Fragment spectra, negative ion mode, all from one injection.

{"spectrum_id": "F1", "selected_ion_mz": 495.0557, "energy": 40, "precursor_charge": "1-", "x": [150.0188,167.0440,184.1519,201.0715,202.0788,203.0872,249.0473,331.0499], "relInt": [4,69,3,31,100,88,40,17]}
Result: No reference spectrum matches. Tentative formulas, best first: C16H19N2O14S- (score 0.14, explains 92%). RT = 275 s

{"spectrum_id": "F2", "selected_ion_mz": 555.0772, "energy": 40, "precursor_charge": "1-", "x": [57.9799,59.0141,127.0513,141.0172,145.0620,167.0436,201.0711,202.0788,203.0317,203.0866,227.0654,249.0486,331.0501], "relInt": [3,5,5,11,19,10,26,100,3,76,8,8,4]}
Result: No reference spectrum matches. No formula scored well. By mass alone: 145.0620 C5H9N2O3-, 59.0141 C2H3O2-. RT = 275 s

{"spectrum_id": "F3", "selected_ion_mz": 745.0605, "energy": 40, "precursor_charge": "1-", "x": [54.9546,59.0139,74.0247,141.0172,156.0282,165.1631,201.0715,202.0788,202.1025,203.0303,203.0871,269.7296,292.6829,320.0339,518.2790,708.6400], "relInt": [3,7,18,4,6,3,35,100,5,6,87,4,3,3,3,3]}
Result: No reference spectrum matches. No formula scored well. By mass alone: 74.0247 C2H4NO2-, 59.0139 C2H3O2-. Commonly read as 74.0247 (glycinate), though other structures fit. RT = 274 s

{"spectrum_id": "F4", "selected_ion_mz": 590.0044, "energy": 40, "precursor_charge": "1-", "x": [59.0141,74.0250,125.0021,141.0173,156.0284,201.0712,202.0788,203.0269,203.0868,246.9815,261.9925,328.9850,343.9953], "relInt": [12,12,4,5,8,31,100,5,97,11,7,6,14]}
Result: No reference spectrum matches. No formula scored well. By mass alone: 74.0250 C2H4NO2-, 59.0141 C2H3O2-. RT = 274 s

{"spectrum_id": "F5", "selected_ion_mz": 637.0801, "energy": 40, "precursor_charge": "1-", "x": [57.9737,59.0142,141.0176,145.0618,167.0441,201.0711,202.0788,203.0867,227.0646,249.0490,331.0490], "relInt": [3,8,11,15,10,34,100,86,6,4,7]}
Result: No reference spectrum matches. No formula scored well. By mass alone: 145.0618 C5H9N2O3-, 59.0142 C2H3O2-. RT = 276 s

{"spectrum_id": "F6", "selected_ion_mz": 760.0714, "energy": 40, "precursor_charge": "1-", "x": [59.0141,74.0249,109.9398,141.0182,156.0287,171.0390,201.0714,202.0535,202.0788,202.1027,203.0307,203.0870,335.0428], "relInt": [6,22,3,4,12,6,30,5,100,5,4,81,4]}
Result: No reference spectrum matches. No formula scored well. By mass alone: 74.0249 C2H4NO2-, 59.0141 C2H3O2-. Commonly read as 74.0249 (glycinate), though other structures fit. RT = 273 s

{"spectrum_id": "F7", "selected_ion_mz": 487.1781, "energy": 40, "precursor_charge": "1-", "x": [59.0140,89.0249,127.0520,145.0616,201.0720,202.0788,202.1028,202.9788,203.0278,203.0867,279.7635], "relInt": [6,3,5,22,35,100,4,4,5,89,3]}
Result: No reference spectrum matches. No formula scored well. By mass alone: 145.0616 C5H9N2O3-, 59.0140 C2H3O2-. RT = 274 s

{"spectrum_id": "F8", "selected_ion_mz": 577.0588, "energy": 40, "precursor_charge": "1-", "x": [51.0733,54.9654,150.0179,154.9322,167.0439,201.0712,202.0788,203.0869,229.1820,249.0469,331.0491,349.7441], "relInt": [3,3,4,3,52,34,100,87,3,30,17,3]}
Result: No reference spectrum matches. Tentative formulas, best first: C23H17N2O16- (score 0.10, explains 80%). RT = 275 s

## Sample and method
Mass spectrometer: Thermo Orbitrap Exploris 120
Run type: pooled QC
Sample: chromatography: HILIC; Atlantis Premier BEH Z-HILIC Column (2.1 × 100 mm, 1.7 μm); material: Tumor cells
Project: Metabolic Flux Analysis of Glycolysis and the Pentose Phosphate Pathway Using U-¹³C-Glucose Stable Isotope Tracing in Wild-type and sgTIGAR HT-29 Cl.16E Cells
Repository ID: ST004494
